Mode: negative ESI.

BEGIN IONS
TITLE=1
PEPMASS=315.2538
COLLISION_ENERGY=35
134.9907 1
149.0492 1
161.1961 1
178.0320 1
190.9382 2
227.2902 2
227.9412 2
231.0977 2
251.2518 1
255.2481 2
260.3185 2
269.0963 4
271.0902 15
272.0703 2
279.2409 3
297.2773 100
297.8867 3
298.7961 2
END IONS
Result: Best ion formula, uncertain: C18H35O4-. A better scan would help confirm this. Much of the strong signal is not assigned to this ion. Elutes at 96.5 min.

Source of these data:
Listed for the study as a whole: Petroselinum crispum, blank sample
Mass spectrometer: LTQ-FT (Thermo Fisher Scientific)
This injection: organism: Petroselinum crispum; tissue: root; cultivar: Paramount
Title: LC-MS analysis of parsley
